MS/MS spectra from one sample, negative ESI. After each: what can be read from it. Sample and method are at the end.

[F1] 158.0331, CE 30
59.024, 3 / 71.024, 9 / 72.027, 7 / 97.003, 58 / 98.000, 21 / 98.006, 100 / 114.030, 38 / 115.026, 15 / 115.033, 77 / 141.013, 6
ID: No confident formula. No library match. The spectrum may be mixed. Observed at 332 s.

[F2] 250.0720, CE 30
88.039, 41 [C3H6NO2-] / 91.054, 4 [C7H7- (*Cc1ccccc1)] / 114.019, 4 / 115.003, 9 [C4H3O4- (*C(CC(=O)O)C(=O)O)] / 132.029, 100 [C4H6NO4- (*NC(CC(=O)O)C(=O)O)] / 135.044, 3 / 206.082, 2 / 250.072, 24 [precursor]
ID: [M-H]- of C12H13NO5, probably Phenylacetylaspartic acid, O=C(O)CC(NC(=O)Cc1ccccc1)C(=O)O. (p = 0.85). Observed at 333 s.
Ranked candidates for C12H13NO5 [M-H]-: Phenylacetylaspartic acid, O=C(O)CC(NC(=O)Cc1ccccc1)C(=O)O (0.85) | other (0.15)

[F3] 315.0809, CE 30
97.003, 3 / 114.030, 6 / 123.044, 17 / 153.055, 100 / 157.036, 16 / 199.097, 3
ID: Candidate ion formulas, none certain: C12H15N2O8-, score 0.31. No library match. Observed at 333 s.

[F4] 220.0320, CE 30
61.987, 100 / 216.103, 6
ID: Likely inorganic or metal-containing ion. (p = 0.65). Observed at 334 s.

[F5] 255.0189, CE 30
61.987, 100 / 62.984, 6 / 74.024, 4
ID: Likely inorganic or metal-containing ion. (p = 0.65). Observed at 334 s.

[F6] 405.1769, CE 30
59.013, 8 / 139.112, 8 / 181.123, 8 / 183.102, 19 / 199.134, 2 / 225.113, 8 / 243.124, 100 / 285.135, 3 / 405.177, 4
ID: Losses from the precursor: C6H10O5 to 243.124. By mass alone: 59.013 C2H3O2-. Candidate ion formulas, none certain: C19H25N4O6-, score 0.33. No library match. Observed at 335 s.

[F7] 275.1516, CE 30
119.049, 100 [C8H7O- (*C=Cc1ccc(O)cc1)] / 233.129, 17 / 275.152, 33 [precursor]
ID: [M-H]- of C14H20N4O2, probably Coumaroyl agmatine, NC(N)=NCCCCNC(=O)C=Cc1ccc(O)cc1. (p = 0.76). Observed at 338 s.
Ranked candidates for C14H20N4O2 [M-H]-: Coumaroyl agmatine, NC(N)=NCCCCNC(=O)C=Cc1ccc(O)cc1 (0.76) | other (0.24)

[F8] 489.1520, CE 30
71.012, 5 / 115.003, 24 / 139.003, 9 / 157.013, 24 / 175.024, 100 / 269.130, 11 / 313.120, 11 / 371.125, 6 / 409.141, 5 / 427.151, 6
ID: Losses from the precursor: C6H8O6 to 313.120. Candidate ion formulas, none certain: C21H30O11P-, score 0.71. The first would be C21H31O11P as [M-H]-. If C21H30O11P-: main product ions: 427.151 C20H28O8P-, 409.141 C20H26O7P-, 371.125 C17H24O7P-, 313.120 C15H22O5P-, 269.130 C14H22O3P-, 175.024 C6H7O6-, 157.013 C6H5O5-, 115.003 C4H3O4-, 71.012 C3H3O2-. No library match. Observed at 338 s.

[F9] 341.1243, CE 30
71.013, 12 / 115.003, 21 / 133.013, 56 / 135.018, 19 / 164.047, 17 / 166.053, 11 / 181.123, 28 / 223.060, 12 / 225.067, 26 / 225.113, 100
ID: Ion C16H21O8-, likely [M-H]- of C16H22O8; structure open. Observed at 339 s.

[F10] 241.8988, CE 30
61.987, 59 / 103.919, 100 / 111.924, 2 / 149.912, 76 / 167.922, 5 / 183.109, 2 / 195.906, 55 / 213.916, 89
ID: Likely inorganic or metal-containing ion. (p = 0.80). Observed at 340 s.

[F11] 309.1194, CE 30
71.013, 16 [C3H3O2-] / 79.052, 9 / 89.023, 10 [C3H5O3-] / 115.003, 13 [C4H3O4-] / 133.013, 100 [C4H5O5-] / 134.037, 55 [C8H6O2-•] / 193.050, 98 [C10H9O4-] / 194.790, 10 / 262.768, 11
ID: Ion C12H21O9-, likely [M-H]- of C12H22O9; structure open. A better scan would help confirm this. (p = 0.78). Observed at 340 s.
Ranked candidates: CC1OC(OC2C(O)C(O)OC(CO)C2O)C(O)CC1O as [M-H]- (0.25) | CC(=O)CC(C)OC1OC(CO)C(O)C(O)C1O as [M+HCOO]- (0.03) | other (0.72)

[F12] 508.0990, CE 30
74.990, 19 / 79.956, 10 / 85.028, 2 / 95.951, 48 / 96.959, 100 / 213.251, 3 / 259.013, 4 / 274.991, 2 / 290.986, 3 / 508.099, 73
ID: No confident formula. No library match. Observed at 340 s.

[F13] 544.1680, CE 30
59.013, 30 [C2H3O2-] / 71.013, 39 [C3H3O2-] / 89.023, 27 [C3H5O3-] / 101.023, 30 [C4H5O3-] / 161.045, 40 [C6H9O5-] / 171.068, 22 [C11H9NO-•] / 186.056, 100 [C11H8NO2-] / 188.071, 27 [C11H10NO2-] / 204.066, 31 [C11H10NO3-] / 439.149, 38
ID: Best ion formula, uncertain: C23H30NO14-. (p = 0.56). Observed at 341 s.

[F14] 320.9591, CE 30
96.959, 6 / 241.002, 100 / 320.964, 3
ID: Ion C6H9O11S2-, likely [M-H]- of C6H10O11S2; structure open. Observed at 345 s.

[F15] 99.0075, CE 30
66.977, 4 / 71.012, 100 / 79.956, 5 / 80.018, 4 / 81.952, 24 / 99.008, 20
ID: Losses from the precursor: CO to 71.012. By mass alone: 71.012 C3H3O2-. No confident formula. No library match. Observed at 345 s.

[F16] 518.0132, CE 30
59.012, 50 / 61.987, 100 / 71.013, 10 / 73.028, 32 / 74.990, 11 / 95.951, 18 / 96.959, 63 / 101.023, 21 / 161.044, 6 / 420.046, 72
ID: By mass alone: 101.023 C4H5O3-, 73.028 C3H5O2-, 71.013 C3H3O2-, 59.012 C2H3O2-. No confident formula. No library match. Observed at 346 s.

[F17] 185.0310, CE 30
69.008, 3 / 71.024, 11 [C2H3N2O-] / 72.008, 3 / 97.003, 100 [C3HN2O2-] / 99.019, 27 [C3H3N2O2-] / 114.030, 50 [C3H4N3O2-] / 140.009, 36 [C4H2N3O3-] / 142.025, 85 [C4H4N3O3-]
ID: Best ion formula, uncertain: C5H5N4O4-. (p = 0.80). Observed at 347 s.

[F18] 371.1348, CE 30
59.013, 100 [C2H3O2-] / 71.013, 79 [C3H3O2-] / 89.023, 53 [C3H5O3-] / 101.023, 28 [C4H5O3-] / 179.037, 82 / 223.060, 56 [C11H11O5-] / 323.056, 30 / 338.080, 24 / 341.103, 47 / 356.088, 23
ID: Best ion formula, uncertain: C17H23O9-. (p = 0.73). Observed at 349 s.

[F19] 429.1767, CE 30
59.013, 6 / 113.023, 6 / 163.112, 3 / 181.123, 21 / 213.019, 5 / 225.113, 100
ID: Ion C20H29O10-, likely [M-H]- of C20H30O10; structure open. Observed at 349 s.

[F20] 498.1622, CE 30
59.013, 65 [C2H3O2-] / 71.013, 52 [C3H3O2-] / 89.023, 46 [C3H5O3-] / 101.023, 36 [C4H5O3-] / 101.995, 38 / 115.003, 32 [C4H3O4-] / 116.049, 42 [C8H6N-] / 186.055, 100 [C11H8NO2-] / 226.051, 42 / 448.125, 56
ID: Ion C22H28NO12-, likely [M-H]- of C22H29NO12; structure open. (p = 0.84). Observed at 349 s.
Ranked candidates for C22H29NO12 [M-H]-: COn1cc(CC2(O)C(=O)OC(C(CO)OC3OC(CO)C(O)C(O)C3O)C2O)c2ccccc21 (0.14) | O=C1OC(C(OC2OC(CO)C(O)C(O)C2O)C(O)CO)C(O)C1(O)Cc1c[nH]c2ccccc12 (in silico) (0.04) | other (0.82)

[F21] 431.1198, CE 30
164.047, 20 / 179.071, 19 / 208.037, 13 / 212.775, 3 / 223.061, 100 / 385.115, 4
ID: The ion is C18H23O12-. Observed at 350 s.

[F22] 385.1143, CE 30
149.023, 12 [C8H5O3-] / 164.047, 60 [C9H8O3-•] / 179.071, 35 [C10H11O3-] / 208.037, 25 [C10H8O5-•] / 223.061, 100
ID: The ion is C17H21O10-. (p = 1.00). Observed at 350 s.

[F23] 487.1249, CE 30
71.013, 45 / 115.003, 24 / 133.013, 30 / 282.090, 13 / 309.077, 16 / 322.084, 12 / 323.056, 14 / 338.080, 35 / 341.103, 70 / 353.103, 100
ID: The ion is C24H23O11-. Observed at 351 s.

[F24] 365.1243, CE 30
71.012, 7 [C3H3O2-] / 81.070, 2 / 83.049, 2 / 115.003, 12 [C4H3O4-] / 133.013, 5 [C4H5O5-] / 161.133, 100 [C12H17-] / 205.123, 62 [C13H17O2-] / 249.113, 21
ID: Ion C18H21O8-, likely [M-H]- of C18H22O8; structure open. (p = 0.87). Observed at 351 s.

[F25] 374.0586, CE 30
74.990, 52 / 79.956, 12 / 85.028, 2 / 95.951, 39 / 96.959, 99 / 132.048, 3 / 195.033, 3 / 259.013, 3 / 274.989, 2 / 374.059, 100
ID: Candidate ion formulas, none certain: C11H20NO9S2-, score 0.71. The first would be C11H21NO9S2 as [M-H]-. If C11H20NO9S2-: assigned ions: 96.959 HO4S-, 74.990 C2H3OS-. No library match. Observed at 353 s.

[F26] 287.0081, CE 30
94.980, 100 [CH3O3S-] / 218.814, 3
ID: Ion C7H11O10S-, likely [M+HCOO]- of C6H10O8S; structure open. This ion alone may not settle the call. (p = 0.88). Observed at 353 s.

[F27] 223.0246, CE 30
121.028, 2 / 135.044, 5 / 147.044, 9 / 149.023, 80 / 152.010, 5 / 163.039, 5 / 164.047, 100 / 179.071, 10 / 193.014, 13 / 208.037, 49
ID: Ion C10H7O6-, likely [M-H]- of C10H8O6; structure open. Much of the strong signal is not assigned to this ion. The spectrum may be mixed. Observed at 354 s.

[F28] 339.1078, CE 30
71.013, 22 [C3H3O2-] / 115.003, 8 [C4H3O4-] / 147.044, 4 / 149.023, 16 [C8H5O3-] / 164.047, 45 [C9H8O3-•] / 179.071, 5 [C10H11O3-] / 179.107, 3 / 208.037, 8 / 223.061, 100 [C11H11O5-]
ID: Best ion formula, uncertain: C16H19O8-. (p = 0.65) The spectrum may be mixed. Observed at 355 s.

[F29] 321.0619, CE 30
121.028, 7 [C7H5O2-] / 147.044, 8 [C9H7O2-] / 149.024, 96 [C8H5O3-] / 164.047, 98 [C9H8O3-•] / 223.061, 100
ID: Ion C15H13O8-, likely [M-H]- of C15H14O8; structure open. (p = 0.98). Observed at 356 s.
Ranked candidates: Sinapoyl malate, COc1cc(C=CC(=O)OC(CC(=O)O)C(=O)O)cc(OC)c1O as [M-H-H2O]- (0.15) | COc1cc(C=CC(=O)O)cc(OC)c1OC(=O)C=CC(=O)O as [M-H]- (in silico) (0.15) | other (0.70)

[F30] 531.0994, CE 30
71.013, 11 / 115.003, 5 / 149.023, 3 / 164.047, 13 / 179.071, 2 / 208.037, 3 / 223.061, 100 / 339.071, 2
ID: By mass alone: 71.013 C3H3O2-. Candidate ion formulas, none certain: C22H27O11S2-, score 0.16. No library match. Observed at 356 s.

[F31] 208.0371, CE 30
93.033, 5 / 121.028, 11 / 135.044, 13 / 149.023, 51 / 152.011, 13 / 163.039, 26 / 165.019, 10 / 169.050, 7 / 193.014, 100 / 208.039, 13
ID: Candidate ion formulas, none certain: C6H11NO5P-, score 0.25. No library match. Observed at 356 s.

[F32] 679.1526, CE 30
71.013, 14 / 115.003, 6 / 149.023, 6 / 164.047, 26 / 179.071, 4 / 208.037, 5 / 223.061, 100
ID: The ion is C30H31O18-. Observed at 357 s.

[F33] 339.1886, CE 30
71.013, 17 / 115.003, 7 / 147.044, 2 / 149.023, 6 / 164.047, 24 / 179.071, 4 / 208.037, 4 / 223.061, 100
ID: By mass alone: 115.003 C4H3O4-, 71.013 C3H3O2-. No confident formula. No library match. The spectrum may be mixed. Observed at 357 s.

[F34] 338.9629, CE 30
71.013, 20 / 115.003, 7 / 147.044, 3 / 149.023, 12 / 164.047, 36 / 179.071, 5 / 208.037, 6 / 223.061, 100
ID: By mass alone: 115.003 C4H3O4-, 71.013 C3H3O2-. No confident formula. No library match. The spectrum may be mixed. Observed at 358 s.

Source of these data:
Organism or sample type: Arabidopsis thaliana
Instrument: Thermo Q Exactive HF hybrid Orbitrap
Material: plant tissue
Method: HILIC amide, negative mode
Study: Arabidopsis Nit1 knockout metabolomics
